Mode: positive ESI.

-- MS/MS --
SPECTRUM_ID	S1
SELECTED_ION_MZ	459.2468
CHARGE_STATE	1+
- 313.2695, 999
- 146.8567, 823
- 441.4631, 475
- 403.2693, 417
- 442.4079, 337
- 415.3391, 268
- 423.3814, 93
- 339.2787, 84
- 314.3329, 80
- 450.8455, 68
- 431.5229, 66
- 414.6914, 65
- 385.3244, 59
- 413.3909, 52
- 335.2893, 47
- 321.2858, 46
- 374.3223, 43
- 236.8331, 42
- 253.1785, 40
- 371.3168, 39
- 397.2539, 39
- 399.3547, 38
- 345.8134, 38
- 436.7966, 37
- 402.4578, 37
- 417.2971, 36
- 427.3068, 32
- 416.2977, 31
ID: Ion formula probably C21H41NaO7P+. This scan alone may not settle the call. RT = 18.6 min

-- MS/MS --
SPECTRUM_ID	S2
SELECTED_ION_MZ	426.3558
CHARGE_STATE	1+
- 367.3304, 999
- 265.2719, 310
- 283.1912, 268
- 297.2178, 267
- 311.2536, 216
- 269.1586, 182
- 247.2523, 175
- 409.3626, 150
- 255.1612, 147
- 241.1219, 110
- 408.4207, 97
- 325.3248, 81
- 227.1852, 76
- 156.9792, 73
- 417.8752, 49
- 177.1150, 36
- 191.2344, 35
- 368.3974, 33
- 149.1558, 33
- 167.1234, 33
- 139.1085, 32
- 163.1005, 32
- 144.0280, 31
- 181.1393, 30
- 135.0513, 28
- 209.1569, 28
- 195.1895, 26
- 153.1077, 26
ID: Ion formula probably C25H48NO4+. This scan alone may not settle the call. Much of the strong signal is not assigned to this ion. RT = 19.0 min

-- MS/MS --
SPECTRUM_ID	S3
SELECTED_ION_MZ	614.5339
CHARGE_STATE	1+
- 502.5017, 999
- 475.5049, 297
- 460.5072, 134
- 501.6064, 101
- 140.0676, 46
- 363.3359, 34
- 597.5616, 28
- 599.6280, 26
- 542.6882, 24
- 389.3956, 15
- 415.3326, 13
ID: Likely inorganic or metal-containing ion. RT = 19.6 min

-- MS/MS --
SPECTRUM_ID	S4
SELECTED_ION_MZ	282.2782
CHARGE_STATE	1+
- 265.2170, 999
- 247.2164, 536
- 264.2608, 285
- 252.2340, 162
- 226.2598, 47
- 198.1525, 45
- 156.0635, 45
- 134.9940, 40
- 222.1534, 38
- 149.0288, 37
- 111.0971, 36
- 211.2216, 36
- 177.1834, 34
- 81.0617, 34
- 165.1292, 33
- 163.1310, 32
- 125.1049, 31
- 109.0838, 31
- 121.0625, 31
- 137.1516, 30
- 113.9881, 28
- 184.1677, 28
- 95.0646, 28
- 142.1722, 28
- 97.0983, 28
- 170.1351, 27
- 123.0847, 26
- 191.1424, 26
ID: Ion formula probably C18H36NO+. Much of the strong signal is not assigned to this ion. RT = 19.6 min

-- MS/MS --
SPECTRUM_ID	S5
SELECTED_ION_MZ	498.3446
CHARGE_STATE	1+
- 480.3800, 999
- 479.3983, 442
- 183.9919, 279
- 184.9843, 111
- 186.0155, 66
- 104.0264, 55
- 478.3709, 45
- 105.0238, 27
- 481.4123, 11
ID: Ion formula probably C24H51NO7P+. What was isolated is the M+2 isotope of that ion. RT = 18.5 min

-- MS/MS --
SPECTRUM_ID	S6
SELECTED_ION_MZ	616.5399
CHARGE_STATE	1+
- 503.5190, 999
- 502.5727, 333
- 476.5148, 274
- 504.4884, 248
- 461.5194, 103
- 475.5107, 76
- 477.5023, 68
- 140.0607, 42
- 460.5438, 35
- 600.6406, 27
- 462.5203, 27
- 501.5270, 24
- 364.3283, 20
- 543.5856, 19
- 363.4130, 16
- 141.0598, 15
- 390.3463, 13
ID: Likely inorganic or metal-containing ion. This scan alone may not settle the call. RT = 19.4 min

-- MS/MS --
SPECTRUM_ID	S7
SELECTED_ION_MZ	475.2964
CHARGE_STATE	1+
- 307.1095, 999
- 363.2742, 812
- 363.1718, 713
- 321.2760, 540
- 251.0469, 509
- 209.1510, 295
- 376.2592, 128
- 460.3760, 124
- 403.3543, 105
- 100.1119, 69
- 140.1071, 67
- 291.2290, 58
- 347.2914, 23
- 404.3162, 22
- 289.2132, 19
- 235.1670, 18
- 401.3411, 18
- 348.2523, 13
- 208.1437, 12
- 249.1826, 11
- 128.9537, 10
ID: [M+H]+ of C28H43O4P; best candidate, uncertain: bis(2,4-ditert-butylphenyl) hydrogen phosphate, CC(C)(C)c1ccc(OP(=O)(O)Oc2ccc(C(C)(C)C)cc2C(C)(C)C)c(C(C)(C)C)c1. Class: Organic phosphoric acids and derivatives. This scan alone may not settle the call. RT = 19.2 min.
Chance of each structure for C28H43O4P [M+H]+: bis(2,4-ditert-butylphenyl) hydrogen phosphate, CC(C)(C)c1ccc(OP(=O)(O)Oc2ccc(C(C)(C)C)cc2C(C)(C)C)c(C(C)(C)C)c1 (53%) | none of these (47%)

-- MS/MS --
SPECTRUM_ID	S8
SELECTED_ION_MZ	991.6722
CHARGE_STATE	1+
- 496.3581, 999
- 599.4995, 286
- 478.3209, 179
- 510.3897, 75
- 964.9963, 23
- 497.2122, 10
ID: The ion is C48H101N2O14P2+. This scan alone may not settle the call. RT = 18.7 min

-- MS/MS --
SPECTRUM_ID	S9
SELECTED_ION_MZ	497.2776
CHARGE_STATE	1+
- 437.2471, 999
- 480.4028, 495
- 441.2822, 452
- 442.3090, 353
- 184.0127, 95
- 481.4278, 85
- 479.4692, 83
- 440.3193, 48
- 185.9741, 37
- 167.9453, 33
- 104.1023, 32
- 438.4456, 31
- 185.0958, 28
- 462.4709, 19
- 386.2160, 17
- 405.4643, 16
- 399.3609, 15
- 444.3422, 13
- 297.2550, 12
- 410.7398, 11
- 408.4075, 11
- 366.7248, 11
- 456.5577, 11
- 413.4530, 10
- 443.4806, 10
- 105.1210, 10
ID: The ion is C28H43NaO4P+. Another ion of the same compound would help confirm this. Much of the strong signal is not assigned to this ion. RT = 19.6 min

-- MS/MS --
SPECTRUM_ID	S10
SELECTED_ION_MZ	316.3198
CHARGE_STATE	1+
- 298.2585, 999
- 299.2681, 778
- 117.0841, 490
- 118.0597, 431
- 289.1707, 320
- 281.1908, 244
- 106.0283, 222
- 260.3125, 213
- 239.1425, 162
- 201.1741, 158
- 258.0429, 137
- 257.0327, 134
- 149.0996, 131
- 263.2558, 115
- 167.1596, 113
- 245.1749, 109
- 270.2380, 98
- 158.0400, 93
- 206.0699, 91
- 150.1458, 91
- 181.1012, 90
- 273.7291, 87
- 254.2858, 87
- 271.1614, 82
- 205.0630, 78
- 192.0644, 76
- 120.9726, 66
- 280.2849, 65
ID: Ion formula probably C19H42NO2+. Much of the strong signal is not assigned to this ion. RT = 19.2 min

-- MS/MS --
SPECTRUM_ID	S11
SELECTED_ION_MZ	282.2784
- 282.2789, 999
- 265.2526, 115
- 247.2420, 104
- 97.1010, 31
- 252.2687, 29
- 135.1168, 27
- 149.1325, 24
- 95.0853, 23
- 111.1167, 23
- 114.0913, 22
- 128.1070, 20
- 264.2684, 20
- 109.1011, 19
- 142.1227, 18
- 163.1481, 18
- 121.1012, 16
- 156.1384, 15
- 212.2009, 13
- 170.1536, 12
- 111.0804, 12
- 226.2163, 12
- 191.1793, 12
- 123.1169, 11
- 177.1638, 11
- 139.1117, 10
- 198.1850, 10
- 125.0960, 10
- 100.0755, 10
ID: A weak lead: FA 18:1 amide, C18H35NO, [M+H]+. RT = 18.5 min

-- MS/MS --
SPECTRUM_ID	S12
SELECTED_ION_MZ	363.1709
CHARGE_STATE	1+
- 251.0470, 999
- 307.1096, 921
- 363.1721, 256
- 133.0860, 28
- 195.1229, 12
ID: Main product ions: 307.1096 C16H20O4P+, 251.0470 C12H12O4P+. Ion C20H28O4P+, likely [M+H]+ of C20H27O4P; structure open. Class: Organic phosphoric acids and derivatives. RT = 19.6 min.
Chance of each structure for C20H27O4P [M+H]+: bis(4-tert-butylphenyl) hydrogen phosphate, CC(C)(C)c1ccc(OP(=O)(O)Oc2ccc(C(C)(C)C)cc2)cc1 (28%) | bis(2-tert-butylphenyl) hydrogen phosphate, CC(C)(C)c1ccccc1OP(=O)(O)Oc1ccccc1C(C)(C)C (8%) | none of these (64%)

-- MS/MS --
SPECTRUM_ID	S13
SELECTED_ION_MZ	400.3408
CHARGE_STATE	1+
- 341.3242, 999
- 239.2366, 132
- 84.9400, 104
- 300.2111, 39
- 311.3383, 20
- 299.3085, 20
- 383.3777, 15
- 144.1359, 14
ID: The ion is C23H46NO4+. This scan alone may not settle the call. Much of the strong signal is not assigned to this ion. RT = 18.9 min

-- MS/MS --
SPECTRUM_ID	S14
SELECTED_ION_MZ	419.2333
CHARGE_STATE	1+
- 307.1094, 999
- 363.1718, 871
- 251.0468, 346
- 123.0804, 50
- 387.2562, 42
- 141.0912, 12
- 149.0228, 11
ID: Tentatively CC(C)(C)c1ccc(OP(=O)(O)Oc2ccccc2C(C)(C)C)c(C(C)(C)C)c1 or a related isomer (C24H35O4P, [M+H]+). Class: Organic phosphoric acids and derivatives. RT = 19.5 min.
Chance of each structure for C24H35O4P [M+H]+: CC(C)(C)c1ccc(OP(=O)(O)Oc2ccccc2C(C)(C)C)c(C(C)(C)C)c1 (13%) | CC(C)(C)c1ccc(OP(=O)(O)Oc2ccc(C(C)(C)C)cc2C(C)(C)C)cc1 (in silico) (5%) | none of these (82%)

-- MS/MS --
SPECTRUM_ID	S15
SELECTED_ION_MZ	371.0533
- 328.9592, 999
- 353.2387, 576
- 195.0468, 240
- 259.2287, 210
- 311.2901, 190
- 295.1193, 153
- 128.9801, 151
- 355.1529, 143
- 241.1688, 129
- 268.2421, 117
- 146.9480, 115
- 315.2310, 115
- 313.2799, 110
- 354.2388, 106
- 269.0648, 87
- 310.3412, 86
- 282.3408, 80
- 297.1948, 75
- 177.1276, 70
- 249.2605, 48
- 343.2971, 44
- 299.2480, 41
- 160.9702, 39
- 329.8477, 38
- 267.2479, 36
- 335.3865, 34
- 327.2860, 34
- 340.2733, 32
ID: Likely metal adduct ion. This scan alone may not settle the call. RT = 19.0 min

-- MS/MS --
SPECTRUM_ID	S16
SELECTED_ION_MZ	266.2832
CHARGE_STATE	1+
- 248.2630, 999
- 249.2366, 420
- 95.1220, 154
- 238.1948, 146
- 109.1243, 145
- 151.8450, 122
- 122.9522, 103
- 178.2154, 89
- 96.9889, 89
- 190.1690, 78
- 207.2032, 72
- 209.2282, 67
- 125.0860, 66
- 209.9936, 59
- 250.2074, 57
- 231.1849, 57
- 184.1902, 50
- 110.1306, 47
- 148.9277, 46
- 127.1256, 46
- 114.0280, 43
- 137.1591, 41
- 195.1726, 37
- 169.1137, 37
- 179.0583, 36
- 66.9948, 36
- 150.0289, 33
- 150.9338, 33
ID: Ion formula probably C18H36N+. Much of the strong signal is not assigned to this ion. RT = 18.7 min

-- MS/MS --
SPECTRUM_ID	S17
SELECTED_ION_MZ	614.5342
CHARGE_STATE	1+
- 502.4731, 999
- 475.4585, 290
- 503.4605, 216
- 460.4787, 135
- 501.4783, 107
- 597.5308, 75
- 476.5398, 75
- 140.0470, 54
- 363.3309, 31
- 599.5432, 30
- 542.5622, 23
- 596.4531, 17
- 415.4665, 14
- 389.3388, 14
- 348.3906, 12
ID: Likely inorganic or metal-containing ion. This scan alone may not settle the call. RT = 18.7 min

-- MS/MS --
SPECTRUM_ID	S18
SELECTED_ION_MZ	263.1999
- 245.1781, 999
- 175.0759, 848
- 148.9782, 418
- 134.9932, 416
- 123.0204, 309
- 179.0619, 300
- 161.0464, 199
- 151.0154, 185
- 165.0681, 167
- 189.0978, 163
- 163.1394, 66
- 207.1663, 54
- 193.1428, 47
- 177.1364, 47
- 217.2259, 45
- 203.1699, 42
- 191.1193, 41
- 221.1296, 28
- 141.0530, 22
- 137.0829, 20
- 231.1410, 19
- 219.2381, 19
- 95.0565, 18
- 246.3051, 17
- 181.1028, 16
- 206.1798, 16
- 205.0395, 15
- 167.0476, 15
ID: The ion is C17H27O2+. This scan alone may not settle the call. Much of the strong signal is not assigned to this ion. RT = 19.0 min

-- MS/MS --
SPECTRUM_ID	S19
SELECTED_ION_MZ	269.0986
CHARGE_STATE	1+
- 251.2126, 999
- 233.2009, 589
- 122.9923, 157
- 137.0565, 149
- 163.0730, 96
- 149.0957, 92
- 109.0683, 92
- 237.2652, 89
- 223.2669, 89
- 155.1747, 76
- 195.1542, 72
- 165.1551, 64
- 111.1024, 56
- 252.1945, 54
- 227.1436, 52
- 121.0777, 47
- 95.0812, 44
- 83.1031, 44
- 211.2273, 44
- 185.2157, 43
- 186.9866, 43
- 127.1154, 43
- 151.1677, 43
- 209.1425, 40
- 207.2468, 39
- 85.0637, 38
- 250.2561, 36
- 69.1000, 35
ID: Ion formula probably C17H17OS+. This scan alone may not settle the call. Much of the strong signal is not assigned to this ion. RT = 19.5 min

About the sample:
Organism or sample type: Homo sapiens
Mass spectrometer: LTQ Orbitrap Velos
Method: lipidomics, positive mode
Material: Calu-3 2B4 cells
Time: 0 hours
Treatment: MERS-CoV delta4b mutant infection
Project: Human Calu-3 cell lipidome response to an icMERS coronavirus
